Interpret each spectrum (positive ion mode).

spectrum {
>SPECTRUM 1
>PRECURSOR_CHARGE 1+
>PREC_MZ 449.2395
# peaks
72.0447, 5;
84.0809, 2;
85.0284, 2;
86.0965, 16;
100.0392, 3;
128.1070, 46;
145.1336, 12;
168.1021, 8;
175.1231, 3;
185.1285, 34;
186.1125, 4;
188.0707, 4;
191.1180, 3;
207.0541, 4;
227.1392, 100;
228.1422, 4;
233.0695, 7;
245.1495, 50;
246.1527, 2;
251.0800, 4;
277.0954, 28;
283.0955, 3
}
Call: By mass alone: 86.0965 C5H12N+. Candidate ion formulas, none certain: C22H33N4O6+ (score 0.15, explains 92%). Retention 49 s.

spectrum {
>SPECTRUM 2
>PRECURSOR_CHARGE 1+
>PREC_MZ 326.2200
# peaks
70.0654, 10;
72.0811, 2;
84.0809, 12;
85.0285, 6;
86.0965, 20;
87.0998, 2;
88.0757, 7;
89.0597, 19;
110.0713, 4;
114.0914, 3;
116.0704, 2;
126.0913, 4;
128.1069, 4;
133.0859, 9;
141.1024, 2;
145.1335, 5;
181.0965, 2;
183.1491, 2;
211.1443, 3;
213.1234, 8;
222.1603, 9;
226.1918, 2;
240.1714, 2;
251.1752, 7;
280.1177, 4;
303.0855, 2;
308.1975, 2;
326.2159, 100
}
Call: By mass alone: 141.1024 C7H13N2O+, 116.0704 C5H10NO2+, 89.0597 C4H9O2+, 88.0757 C4H10NO+, 86.0965 C5H12N+, 85.0285 C4H5O2+, 84.0809 C5H10N+, 72.0811 C4H10N+, 70.0654 C4H8N+. Retention 58 s.

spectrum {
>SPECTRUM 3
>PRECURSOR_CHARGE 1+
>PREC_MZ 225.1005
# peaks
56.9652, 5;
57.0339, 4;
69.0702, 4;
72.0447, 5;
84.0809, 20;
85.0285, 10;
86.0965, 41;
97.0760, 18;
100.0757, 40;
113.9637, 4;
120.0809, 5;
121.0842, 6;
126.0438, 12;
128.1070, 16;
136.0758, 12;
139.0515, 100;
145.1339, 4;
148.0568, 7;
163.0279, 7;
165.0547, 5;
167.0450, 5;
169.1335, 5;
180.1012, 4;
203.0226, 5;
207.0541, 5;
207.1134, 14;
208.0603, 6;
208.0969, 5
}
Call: Mass differences fit C2H8NO4P to 84.0809. By mass alone: 136.0758 C8H10NO+, 97.0760 C5H9N2+, 86.0965 C5H12N+, 84.0809 C5H10N+. Retention 46 s.

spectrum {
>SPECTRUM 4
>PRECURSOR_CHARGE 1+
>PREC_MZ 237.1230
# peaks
69.0702, 8 "C5H9+";
70.0654, 12 "C4H8N+";
72.0811, 12 "C4H10N+";
84.0809, 24 "C5H10N+";
86.0965, 57 "C5H12N+";
111.0916, 11 "C6H11N2+";
119.0730, 11 "C8H9N+•";
120.0809, 100 "C8H10N+";
128.1070, 9 "C7H14NO+";
129.1023, 9 "C6H13N2O+";
132.0810, 11 "C9H10N+";
139.0515, 17;
146.0600, 16 "C9H8NO+";
151.0573, 38;
151.1231, 16 "C9H15N2+";
159.0636, 8;
160.0626, 27 "C9H8N2O+•";
166.0864, 95 "C9H12NO2+";
172.1123, 6;
190.0860, 69 "C11H12NO2+";
190.1225, 55;
191.0900, 18;
191.1275, 14;
192.1023, 11 "C11H14NO2+";
213.9227, 15;
214.0924, 15;
232.1031, 7;
237.1239, 11 "C12H17N2O3+ (precursor)"
}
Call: Likely formula C12H16N2O3 ([M+H]+, ion C12H17N2O3+). (p = 0.86). Retention 53 s.
Structure candidates for C12H16N2O3 [M+H]+, most likely first: beta-Ala-Phe, NCCC(=O)NC(Cc1ccccc1)C(=O)O (0.07); Ala-phe, CC(N)C(=O)NC(Cc1ccccc1)C(=O)O (0.05); not listed (0.88)

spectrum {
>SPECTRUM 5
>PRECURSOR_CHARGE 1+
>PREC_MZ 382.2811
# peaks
70.0654, 3 "C4H8N+";
72.0447, 3 "C3H6NO+";
72.0810, 2 "C4H10N+";
83.0605, 5 "C4H7N2+";
84.0809, 12 "C5H10N+";
86.0965, 29 "C5H12N+";
120.0807, 5 "C8H10N+";
126.0914, 4 "C7H12NO+";
128.1070, 13 "C7H14NO+";
136.0755, 2 "C8H10NO+";
137.1071, 2 "C8H13N2+";
145.1336, 12 "C7H17N2O+";
166.0864, 2 "C9H12NO2+";
169.1334, 6 "C9H17N2O+";
173.1284, 2 "C8H17N2O2+";
186.1602, 7 "C9H20N3O+";
189.0870, 3;
196.1443, 5 "C10H18N3O+";
210.1602, 11 "C11H20N3O+";
217.0818, 2;
222.1601, 3 "C12H20N3O+";
228.1707, 17 "C11H22N3O2+";
235.1078, 3;
237.1721, 3;
238.1546, 4 "C12H20N3O2+";
305.2326, 4 "C17H29N4O+";
364.2710, 8 "C19H34N5O2+";
382.2817, 100 "C19H36N5O3+ (precursor)"
}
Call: Likely formula C19H35N5O3 ([M+H]+, ion C19H36N5O3+). (p = 0.81). Retention 61 s.
Structure candidates for C19H35N5O3 [M+H]+, most likely first: CCCN(C)CC1OCc2cnnn2CCCC(=O)N(C(C)CO)CC1C (0.10); CCCN(C)CC1OCc2cn(nn2)CCCC(=O)N(C(C)CO)CC1C (0.03); not listed (0.87)

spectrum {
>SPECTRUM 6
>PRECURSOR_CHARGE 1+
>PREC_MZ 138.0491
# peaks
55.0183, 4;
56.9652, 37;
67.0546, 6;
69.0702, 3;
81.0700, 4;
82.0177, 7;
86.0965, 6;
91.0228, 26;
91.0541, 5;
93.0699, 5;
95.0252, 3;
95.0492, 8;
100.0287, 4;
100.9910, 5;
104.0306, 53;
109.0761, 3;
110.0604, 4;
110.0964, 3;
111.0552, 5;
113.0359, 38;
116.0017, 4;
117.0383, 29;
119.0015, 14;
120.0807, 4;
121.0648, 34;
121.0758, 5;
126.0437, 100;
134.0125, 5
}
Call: By mass alone: 93.0699 C7H9+, 67.0546 C5H7+. Retention 35 s.

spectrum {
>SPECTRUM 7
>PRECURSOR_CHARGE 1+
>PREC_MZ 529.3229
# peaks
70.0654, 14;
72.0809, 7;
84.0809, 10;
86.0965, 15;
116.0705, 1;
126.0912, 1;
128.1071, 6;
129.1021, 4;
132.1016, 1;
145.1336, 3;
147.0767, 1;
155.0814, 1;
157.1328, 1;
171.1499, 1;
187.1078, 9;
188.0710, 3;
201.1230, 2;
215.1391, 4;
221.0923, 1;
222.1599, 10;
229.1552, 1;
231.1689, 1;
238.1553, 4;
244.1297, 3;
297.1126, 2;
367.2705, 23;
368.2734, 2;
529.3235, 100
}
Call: Mass differences fit C6H10O5 to 367.2705. By mass alone: 171.1499 C9H19N2O+, 145.1336 C7H17N2O+, 128.1071 C7H14NO+, 86.0965 C5H12N+, 84.0809 C5H10N+, 72.0809 C4H10N+, 70.0654 C4H8N+. Candidate ion formulas, none certain: C25H45N4O8+ (score 0.18, explains 92%). Retention 60 s.

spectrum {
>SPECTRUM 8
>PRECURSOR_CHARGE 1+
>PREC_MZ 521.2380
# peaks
70.0653, 3;
84.0809, 6 "C5H10N+";
86.0965, 10 "C5H12N+";
128.1069, 3;
129.1021, 2;
145.1335, 4;
163.0280, 4;
171.1494, 5 "C9H19N2O+";
178.0710, 4;
188.0713, 4 "C11H10NO2+";
189.0432, 3;
207.0541, 9 "C5H11N4O3S+";
217.0821, 2;
233.0696, 15;
238.1912, 4;
239.1077, 3;
251.0798, 8 "C7H15N4O4S+";
257.1173, 8;
261.1307, 22;
267.1321, 2;
277.0956, 65 "C9H17N4O4S+";
278.0989, 4;
283.0958, 100;
284.0984, 6;
291.0745, 3;
301.1064, 46;
521.2375, 16 "C20H37N6O8S+ (precursor)"
}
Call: Ion formula probably C20H37N6O8S+. The call may need more than this one scan. (p = 0.59). Retention 51 s.

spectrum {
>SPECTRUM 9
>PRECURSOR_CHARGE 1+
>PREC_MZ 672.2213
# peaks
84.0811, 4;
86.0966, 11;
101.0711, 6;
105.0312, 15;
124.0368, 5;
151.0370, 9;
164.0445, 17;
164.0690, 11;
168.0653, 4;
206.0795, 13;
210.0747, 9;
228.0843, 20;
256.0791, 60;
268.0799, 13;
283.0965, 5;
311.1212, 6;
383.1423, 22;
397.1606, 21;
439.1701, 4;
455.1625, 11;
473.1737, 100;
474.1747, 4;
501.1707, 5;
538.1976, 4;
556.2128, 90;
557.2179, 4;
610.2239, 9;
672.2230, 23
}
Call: By mass alone: 101.0711 C4H9N2O+, 86.0966 C5H12N+. Retention 47 s.

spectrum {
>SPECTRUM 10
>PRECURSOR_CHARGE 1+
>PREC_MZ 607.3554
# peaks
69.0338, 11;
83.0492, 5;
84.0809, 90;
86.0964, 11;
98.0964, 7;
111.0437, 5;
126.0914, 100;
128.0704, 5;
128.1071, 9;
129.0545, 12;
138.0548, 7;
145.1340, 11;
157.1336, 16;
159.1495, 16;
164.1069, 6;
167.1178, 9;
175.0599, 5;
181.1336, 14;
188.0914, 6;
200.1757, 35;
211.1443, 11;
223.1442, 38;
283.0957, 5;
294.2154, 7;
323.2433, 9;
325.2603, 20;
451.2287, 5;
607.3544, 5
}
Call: By mass alone: 159.1495 C8H19N2O+, 157.1336 C8H17N2O+, 145.1340 C7H17N2O+, 128.1071 C7H14NO+, 98.0964 C6H12N+, 86.0964 C5H12N+, 84.0809 C5H10N+, 69.0338 C4H5O+. Retention 55 s.

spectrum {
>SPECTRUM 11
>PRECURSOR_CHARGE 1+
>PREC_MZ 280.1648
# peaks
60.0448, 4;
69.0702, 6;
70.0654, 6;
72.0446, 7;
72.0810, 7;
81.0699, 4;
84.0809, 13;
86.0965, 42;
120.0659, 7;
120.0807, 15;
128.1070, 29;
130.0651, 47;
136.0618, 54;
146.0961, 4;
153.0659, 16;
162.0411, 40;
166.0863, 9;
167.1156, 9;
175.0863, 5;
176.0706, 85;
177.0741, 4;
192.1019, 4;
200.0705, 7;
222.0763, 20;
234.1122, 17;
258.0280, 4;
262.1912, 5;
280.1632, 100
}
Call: By mass alone: 153.0659 C7H9N2O2+, 130.0651 C9H8N+, 120.0807 C8H10N+, 120.0659 C4H10NO3+, 86.0965 C5H12N+, 84.0809 C5H10N+, 72.0810 C4H10N+, 72.0446 C3H6NO+, 70.0654 C4H8N+, 69.0702 C5H9+. Retention 57 s.

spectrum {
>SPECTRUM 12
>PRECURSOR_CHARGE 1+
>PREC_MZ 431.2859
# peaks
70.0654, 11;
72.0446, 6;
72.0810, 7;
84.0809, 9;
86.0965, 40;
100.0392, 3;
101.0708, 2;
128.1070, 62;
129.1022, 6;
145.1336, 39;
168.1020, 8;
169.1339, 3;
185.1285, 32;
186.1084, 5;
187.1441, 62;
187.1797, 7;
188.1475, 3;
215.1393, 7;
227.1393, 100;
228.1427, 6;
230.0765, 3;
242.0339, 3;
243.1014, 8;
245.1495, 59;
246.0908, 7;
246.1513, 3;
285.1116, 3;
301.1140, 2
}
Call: By mass alone: 145.1336 C7H17N2O+, 86.0965 C5H12N+, 84.0809 C5H10N+, 72.0810 C4H10N+, 72.0446 C3H6NO+, 70.0654 C4H8N+. Candidate ion formulas, none certain: C20H39N4O6+ (score 0.16, explains 88%). Retention 40 s.

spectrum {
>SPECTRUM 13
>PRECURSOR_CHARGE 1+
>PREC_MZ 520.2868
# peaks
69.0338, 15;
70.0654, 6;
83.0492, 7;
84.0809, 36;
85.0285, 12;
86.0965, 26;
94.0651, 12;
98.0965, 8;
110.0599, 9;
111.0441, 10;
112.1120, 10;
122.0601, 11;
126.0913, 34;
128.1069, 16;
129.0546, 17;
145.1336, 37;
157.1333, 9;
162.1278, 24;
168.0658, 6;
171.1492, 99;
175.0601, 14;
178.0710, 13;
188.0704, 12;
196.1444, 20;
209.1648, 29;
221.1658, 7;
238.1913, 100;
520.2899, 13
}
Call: By mass alone: 168.0658 C8H10NO3+, 162.1278 C11H16N+, 145.1336 C7H17N2O+, 122.0601 C7H8NO+, 112.1120 C7H14N+, 111.0441 C6H7O2+, 98.0965 C6H12N+, 94.0651 C6H8N+, 86.0965 C5H12N+, 85.0285 C4H5O2+, 84.0809 C5H10N+, 83.0492 C5H7O+, 70.0654 C4H8N+, 69.0338 C4H5O+. Candidate ion formulas, none certain: C23H42N3O10+ (score 0.13, explains 100%). Retention 60 s.

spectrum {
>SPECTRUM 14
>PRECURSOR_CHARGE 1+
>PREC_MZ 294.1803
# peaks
69.0702, 6 "C5H9+";
70.0654, 8 "C4H8N+";
72.0811, 6 "C4H10N+";
83.0605, 11 "C4H7N2+";
84.0445, 16 "C4H6NO+";
84.0809, 73 "C5H10N+";
86.0965, 100 "C5H12N+";
120.0808, 42 "C8H10N+";
126.0912, 6 "C7H12NO+";
128.1070, 22 "C7H14NO+";
129.1022, 20 "C6H13N2O+";
130.0864, 6 "C6H12NO2+";
136.0758, 6 "C8H10NO+";
145.1335, 69 "C7H17N2O+";
147.1126, 7 "C6H15N2O2+";
150.0551, 22 "C8H8NO2+";
152.0707, 12 "C8H10NO2+";
166.0863, 25 "C9H12NO2+";
167.0812, 9 "C8H11N2O2+";
167.1178, 9 "C9H15N2O+";
210.1597, 7 "C11H20N3O+";
230.0691, 5;
231.1129, 17 "C13H15N2O2+";
249.1356, 6;
276.1346, 16;
276.1703, 14 "C15H22N3O2+";
277.1182, 12;
294.1811, 64 "C15H24N3O3+ (precursor)"
}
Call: Likely formula C15H23N3O3 ([M+H]+, ion C15H24N3O3+). This scan alone may not settle the call. (p = 0.90). Retention 43 s.
Structure candidates for C15H23N3O3 [M+H]+, most likely first: Lysylphenylalanine, NCCCCC(N)C(=O)NC(Cc1ccccc1)C(=O)O (0.43); phenylalanyllysine, NCCCCC(NC(=O)C(N)Cc1ccccc1)C(=O)O (0.04); not listed (0.53)

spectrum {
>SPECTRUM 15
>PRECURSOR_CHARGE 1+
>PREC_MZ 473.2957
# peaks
70.0654, 31 "C4H8N+";
72.0810, 7 "C4H10N+";
84.0809, 7 "C5H10N+";
86.0965, 56 "C5H12N+";
116.0706, 93 "C5H10NO2+";
128.1070, 18 "C7H14NO+";
129.1022, 3;
145.1337, 7 "C7H17N2O+";
147.0759, 3;
168.1022, 4;
185.1285, 15 "C9H17N2O2+";
187.1075, 4;
188.0707, 6 "C11H10NO2+";
215.1390, 3;
227.1391, 50 "C11H19N2O3+";
228.1408, 2;
229.1176, 3;
229.1546, 100 "C11H21N2O3+";
230.1581, 5;
245.1495, 33 "C11H21N2O4+";
257.1166, 4 "C16H17O3+";
261.1312, 3;
277.0953, 3;
283.0960, 42;
284.0994, 3;
291.0749, 3;
301.1064, 20;
345.1297, 2
}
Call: Ion formula probably C22H41N4O7+. The call may need more than this one scan. (p = 0.68). Retention 52 s.

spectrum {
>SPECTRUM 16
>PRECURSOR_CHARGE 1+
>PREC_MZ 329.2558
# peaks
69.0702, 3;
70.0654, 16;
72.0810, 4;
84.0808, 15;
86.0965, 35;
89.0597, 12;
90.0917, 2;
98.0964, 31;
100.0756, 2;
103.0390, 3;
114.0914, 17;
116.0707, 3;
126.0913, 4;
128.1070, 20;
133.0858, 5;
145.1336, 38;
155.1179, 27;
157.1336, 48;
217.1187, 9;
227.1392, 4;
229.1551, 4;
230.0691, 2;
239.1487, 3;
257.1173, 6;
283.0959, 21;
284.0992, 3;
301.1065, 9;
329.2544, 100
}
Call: By mass alone: 157.1336 C8H17N2O+, 116.0707 C5H10NO2+, 103.0390 C4H7O3+, 98.0964 C6H12N+, 89.0597 C4H9O2+, 86.0965 C5H12N+, 84.0808 C5H10N+, 72.0810 C4H10N+, 70.0654 C4H8N+, 69.0702 C5H9+. Retention 48 s.

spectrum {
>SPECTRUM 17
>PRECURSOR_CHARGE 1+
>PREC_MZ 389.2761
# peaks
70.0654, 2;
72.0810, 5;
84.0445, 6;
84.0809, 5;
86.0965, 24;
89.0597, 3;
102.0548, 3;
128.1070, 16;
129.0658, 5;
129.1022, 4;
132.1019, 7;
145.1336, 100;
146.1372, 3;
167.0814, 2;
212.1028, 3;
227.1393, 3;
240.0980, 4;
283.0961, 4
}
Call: By mass alone: 145.1336 C7H17N2O+, 129.0658 C5H9N2O2+, 86.0965 C5H12N+, 84.0445 C4H6NO+. Candidate ion formulas, none certain: C18H37N4O5+ (score 0.40, explains 89%). Retention 53 s.

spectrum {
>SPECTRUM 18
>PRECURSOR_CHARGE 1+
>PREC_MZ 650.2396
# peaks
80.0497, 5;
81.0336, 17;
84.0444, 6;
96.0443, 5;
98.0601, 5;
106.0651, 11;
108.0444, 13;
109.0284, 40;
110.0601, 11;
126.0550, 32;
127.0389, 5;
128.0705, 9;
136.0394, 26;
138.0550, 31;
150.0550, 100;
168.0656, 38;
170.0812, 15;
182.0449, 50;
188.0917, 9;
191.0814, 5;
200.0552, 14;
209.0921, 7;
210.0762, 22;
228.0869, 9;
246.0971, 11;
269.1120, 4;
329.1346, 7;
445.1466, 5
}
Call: By mass alone: 106.0651 C7H8N+, 98.0601 C5H8NO+, 84.0444 C4H6NO+, 81.0336 C5H5O+. Candidate ion formulas, none certain: C26H40N3O16+ (score 0.22, explains 100%). Retention 37 s.

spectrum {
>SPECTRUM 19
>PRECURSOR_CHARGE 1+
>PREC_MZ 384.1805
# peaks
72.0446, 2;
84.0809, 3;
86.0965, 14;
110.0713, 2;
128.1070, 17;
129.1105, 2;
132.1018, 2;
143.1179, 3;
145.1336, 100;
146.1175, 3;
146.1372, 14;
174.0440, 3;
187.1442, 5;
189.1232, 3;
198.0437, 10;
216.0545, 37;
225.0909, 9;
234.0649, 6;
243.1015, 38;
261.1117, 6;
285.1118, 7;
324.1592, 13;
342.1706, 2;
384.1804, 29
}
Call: Mass differences fit C2H4O2 to 324.1592. By mass alone: 86.0965 C5H12N+. Retention 35 s.

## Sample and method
Organism: Homo sapiens
MS platform: Q Exactive
Study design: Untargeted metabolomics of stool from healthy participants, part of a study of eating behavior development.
Sample: clinical group: healthy; method: C18 RP-UHPLC, Q Exactive, positive mode; material: stool; extract: ethanol-water (9:1)
Title: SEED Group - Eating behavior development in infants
